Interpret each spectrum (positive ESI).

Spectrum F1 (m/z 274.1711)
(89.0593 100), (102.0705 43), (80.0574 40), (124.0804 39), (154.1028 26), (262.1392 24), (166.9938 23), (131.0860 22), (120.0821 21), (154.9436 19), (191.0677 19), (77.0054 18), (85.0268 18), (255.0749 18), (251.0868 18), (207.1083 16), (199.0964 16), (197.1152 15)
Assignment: No confident formula. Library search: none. tR 175 s.

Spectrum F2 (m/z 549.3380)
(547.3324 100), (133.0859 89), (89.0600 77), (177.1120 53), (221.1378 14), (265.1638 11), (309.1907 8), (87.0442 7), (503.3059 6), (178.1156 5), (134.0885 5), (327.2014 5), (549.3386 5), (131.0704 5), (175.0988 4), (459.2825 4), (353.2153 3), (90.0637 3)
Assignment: Low-mass fragments fit 133.0859 C6H13O3+, 89.0600 C4H9O2+, 87.0442 C4H7O2+. Commonly read as 133.0859 (polyethylene glycol unit), 89.0600 (polyethylene glycol unit), though other structures fit. No confident formula. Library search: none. tR 175 s.

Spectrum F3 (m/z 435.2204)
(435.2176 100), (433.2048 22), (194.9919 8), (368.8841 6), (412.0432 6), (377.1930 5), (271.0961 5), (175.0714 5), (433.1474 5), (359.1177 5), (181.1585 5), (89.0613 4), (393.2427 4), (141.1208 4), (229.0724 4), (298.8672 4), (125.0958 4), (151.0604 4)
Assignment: Ion formula probably C18H36NaO10+. This ion alone may not settle the call. tR 178 s.

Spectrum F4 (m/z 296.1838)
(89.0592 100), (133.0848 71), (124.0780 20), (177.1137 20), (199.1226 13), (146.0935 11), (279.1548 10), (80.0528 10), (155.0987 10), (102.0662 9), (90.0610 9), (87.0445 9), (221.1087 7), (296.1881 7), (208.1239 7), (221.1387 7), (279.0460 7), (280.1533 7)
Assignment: Low-mass fragments fit 89.0592 C4H9O2+, 87.0445 C4H7O2+. Commonly read as 89.0592 (polyethylene glycol unit), though other structures fit. Candidate ion formulas, none certain: C16H26NO4+ (score 0.30, explains 47%). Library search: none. tR 180 s.

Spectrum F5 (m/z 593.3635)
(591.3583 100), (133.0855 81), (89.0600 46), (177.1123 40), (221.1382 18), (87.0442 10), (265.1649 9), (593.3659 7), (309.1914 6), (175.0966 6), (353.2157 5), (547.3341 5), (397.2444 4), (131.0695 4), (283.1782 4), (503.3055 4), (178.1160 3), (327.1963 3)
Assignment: Low-mass fragments fit 89.0600 C4H9O2+, 87.0442 C4H7O2+. Commonly read as 89.0600 (polyethylene glycol unit), though other structures fit. No confident formula. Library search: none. tR 180 s.

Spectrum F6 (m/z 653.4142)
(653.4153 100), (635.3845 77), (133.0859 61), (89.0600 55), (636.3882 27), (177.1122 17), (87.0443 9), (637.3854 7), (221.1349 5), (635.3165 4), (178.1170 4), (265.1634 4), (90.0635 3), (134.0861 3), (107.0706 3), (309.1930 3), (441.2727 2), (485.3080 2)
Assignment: Low-mass fragments fit 133.0859 C6H13O3+, 89.0600 C4H9O2+, 87.0443 C4H7O2+. Commonly read as 133.0859 (polyethylene glycol unit), 89.0600 (polyethylene glycol unit), though other structures fit. No confident formula. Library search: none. tR 183 s.

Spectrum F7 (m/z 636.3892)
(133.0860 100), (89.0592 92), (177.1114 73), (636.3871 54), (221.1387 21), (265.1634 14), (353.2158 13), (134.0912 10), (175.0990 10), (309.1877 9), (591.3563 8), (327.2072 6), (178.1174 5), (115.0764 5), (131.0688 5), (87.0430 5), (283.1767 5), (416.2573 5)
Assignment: Low-mass fragments fit 133.0860 C6H13O3+, 89.0592 C4H9O2+, 87.0430 C4H7O2+. Commonly read as 133.0860 (polyethylene glycol unit), 89.0592 (polyethylene glycol unit), though other structures fit. No confident formula. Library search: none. tR 183 s.

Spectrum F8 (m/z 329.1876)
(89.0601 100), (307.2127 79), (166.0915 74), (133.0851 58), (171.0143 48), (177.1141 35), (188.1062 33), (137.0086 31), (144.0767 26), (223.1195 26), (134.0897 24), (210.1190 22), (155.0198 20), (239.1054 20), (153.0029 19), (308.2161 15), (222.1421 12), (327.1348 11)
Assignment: Low-mass fragments fit 89.0601 C4H9O2+. Commonly read as 89.0601 (polyethylene glycol unit), though other structures fit. No confident formula. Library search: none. tR 183 s.

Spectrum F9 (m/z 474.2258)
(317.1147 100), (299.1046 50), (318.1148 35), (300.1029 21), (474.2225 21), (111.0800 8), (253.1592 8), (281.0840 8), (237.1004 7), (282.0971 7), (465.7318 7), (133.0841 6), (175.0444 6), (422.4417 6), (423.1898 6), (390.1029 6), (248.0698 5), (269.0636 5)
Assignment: Ion formula probably C24H32N3O7+. This scan alone may not settle the call. Confidence 0.58. tR 186 s.

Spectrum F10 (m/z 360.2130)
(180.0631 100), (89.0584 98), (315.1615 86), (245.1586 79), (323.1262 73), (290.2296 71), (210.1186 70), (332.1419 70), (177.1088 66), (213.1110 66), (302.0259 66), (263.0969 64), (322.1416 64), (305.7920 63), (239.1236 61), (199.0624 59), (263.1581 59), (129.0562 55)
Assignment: Ion formula probably C16H30N3O6+. This scan alone may not settle the call. tR 186 s.

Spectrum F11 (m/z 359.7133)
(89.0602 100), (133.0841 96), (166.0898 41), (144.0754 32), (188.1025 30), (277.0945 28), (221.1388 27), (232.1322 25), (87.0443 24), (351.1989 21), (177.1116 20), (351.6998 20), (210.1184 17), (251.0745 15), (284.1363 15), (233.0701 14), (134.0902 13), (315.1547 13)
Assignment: Low-mass fragments fit 89.0602 C4H9O2+, 87.0443 C4H7O2+. Commonly read as 89.0602 (polyethylene glycol unit), though other structures fit. No confident formula. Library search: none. tR 187 s.

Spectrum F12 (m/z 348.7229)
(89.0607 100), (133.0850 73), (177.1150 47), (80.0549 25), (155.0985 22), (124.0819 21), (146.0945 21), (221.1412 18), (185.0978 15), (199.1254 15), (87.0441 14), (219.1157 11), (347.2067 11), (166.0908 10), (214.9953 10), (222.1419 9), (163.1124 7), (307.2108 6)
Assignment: Low-mass fragments fit 87.0441 C4H7O2+. No confident formula. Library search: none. tR 188 s.

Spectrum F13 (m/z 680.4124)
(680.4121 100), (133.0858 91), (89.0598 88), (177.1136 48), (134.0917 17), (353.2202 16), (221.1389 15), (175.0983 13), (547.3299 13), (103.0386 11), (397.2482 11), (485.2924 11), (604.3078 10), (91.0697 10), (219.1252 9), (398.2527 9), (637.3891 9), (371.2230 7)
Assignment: Low-mass fragments fit 103.0386 C4H7O3+, 89.0598 C4H9O2+. Commonly read as 89.0598 (polyethylene glycol unit), though other structures fit. No confident formula. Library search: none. tR 188 s.

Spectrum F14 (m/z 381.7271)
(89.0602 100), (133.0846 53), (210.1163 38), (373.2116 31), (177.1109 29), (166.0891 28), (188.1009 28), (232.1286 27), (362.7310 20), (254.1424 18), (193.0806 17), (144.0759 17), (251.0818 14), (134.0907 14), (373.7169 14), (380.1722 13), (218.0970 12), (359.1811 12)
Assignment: Low-mass fragments fit 144.0759 C5H10N3O2+, 89.0602 C4H9O2+. Commonly read as 89.0602 (polyethylene glycol unit), though other structures fit. No confident formula. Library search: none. tR 191 s.

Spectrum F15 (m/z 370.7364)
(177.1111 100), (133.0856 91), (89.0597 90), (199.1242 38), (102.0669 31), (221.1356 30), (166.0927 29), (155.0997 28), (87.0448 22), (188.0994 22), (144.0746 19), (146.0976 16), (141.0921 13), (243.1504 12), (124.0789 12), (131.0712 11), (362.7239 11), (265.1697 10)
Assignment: Low-mass fragments fit 89.0597 C4H9O2+, 87.0448 C4H7O2+. Commonly read as 89.0597 (polyethylene glycol unit), though other structures fit. No confident formula. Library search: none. tR 192 s.

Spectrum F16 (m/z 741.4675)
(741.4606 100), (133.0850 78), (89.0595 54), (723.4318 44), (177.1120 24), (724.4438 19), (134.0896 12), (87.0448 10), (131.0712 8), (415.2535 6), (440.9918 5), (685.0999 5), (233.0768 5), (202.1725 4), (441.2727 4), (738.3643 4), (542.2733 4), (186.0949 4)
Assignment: Low-mass fragments fit 89.0595 C4H9O2+, 87.0448 C4H7O2+. Commonly read as 89.0595 (polyethylene glycol unit), though other structures fit. Candidate ion formulas, none certain: C42H65N2O9+ (score 0.24, explains 72%). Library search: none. tR 192 s.

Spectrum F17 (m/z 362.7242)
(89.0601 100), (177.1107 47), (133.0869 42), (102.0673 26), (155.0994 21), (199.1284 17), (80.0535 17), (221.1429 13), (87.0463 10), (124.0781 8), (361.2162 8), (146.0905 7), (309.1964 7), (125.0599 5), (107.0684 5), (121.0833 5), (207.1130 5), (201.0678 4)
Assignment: Low-mass fragments fit 125.0599 C7H9O2+, 89.0601 C4H9O2+. Commonly read as 89.0601 (polyethylene glycol unit), though other structures fit. No confident formula. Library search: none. tR 192 s.

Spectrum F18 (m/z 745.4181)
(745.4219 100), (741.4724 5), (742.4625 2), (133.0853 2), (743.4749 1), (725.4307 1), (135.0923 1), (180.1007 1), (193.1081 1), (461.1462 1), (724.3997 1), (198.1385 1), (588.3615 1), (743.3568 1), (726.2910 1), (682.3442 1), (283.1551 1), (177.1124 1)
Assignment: Ion formula probably C32H66NaO17+. This scan alone may not settle the call. tR 192 s.

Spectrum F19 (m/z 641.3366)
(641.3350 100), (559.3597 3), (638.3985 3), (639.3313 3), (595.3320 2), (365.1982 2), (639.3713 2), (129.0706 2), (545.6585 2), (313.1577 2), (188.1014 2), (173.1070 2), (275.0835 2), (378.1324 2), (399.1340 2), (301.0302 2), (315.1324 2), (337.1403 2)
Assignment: Neutral losses: CH2O2 to 595.3320. Ion formula probably C27H54NaO15+. This ion alone may not settle the call. tR 193 s.

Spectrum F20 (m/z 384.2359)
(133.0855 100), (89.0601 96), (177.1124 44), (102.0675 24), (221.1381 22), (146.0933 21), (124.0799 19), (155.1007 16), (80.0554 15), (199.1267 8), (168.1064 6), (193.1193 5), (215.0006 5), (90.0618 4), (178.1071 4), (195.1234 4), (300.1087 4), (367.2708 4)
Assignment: Low-mass fragments fit 89.0601 C4H9O2+. Commonly read as 89.0601 (polyethylene glycol unit), though other structures fit. Candidate ion formulas, none certain: C20H34NO6+ (score 0.10, explains 61%). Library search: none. tR 194 s.

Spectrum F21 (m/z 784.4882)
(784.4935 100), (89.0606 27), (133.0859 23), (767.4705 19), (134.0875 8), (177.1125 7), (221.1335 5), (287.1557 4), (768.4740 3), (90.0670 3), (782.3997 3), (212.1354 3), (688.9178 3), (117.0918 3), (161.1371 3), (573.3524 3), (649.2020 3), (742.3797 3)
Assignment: Ion formula probably C34H74NO18+. tR 195 s.

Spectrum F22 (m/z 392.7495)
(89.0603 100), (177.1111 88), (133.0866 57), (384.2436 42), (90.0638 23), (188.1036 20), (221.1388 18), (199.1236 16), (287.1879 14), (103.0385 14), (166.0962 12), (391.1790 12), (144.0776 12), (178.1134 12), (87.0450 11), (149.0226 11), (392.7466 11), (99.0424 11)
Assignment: Low-mass fragments fit 133.0866 C6H13O3+, 103.0385 C4H7O3+, 89.0603 C4H9O2+. Commonly read as 133.0866 (polyethylene glycol unit), 89.0603 (polyethylene glycol unit), though other structures fit. No confident formula. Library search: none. tR 195 s.

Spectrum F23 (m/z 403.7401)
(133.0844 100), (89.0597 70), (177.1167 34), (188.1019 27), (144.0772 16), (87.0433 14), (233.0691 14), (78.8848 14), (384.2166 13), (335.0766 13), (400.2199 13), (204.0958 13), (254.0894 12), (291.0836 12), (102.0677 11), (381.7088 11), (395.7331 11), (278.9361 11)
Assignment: Low-mass fragments fit 89.0597 C4H9O2+, 87.0433 C4H7O2+. Commonly read as 89.0597 (polyethylene glycol unit), though other structures fit. No confident formula. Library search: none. tR 195 s.

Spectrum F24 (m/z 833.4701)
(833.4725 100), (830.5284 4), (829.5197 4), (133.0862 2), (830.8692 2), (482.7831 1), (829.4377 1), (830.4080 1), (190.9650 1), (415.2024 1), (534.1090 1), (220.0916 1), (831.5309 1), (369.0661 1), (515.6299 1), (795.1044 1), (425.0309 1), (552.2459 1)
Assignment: Ion formula probably C36H74NaO19+. This ion alone may not settle the call. tR 197 s.

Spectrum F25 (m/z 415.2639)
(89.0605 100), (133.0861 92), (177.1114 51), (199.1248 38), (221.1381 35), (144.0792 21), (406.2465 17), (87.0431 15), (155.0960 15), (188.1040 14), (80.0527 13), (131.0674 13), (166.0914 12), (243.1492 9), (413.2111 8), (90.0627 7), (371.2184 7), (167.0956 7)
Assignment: Low-mass fragments fit 133.0861 C6H13O3+, 89.0605 C4H9O2+, 87.0431 C4H7O2+. Commonly read as 133.0861 (polyethylene glycol unit), 89.0605 (polyethylene glycol unit), though other structures fit. No confident formula. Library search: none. tR 197 s.

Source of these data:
Organism or sample type: Homo sapiens
Instrument: maXis impact HD
Preparation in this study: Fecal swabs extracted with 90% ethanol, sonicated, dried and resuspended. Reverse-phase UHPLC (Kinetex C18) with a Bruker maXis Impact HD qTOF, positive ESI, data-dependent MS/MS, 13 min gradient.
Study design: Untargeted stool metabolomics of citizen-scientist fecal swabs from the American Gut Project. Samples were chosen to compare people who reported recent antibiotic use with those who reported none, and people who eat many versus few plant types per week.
Material: stool (fecal swab)
Extract: 90% ethanol-water
Method: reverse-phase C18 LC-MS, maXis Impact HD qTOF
Dataset: American Gut Phase 1 - Metabolomics
Repository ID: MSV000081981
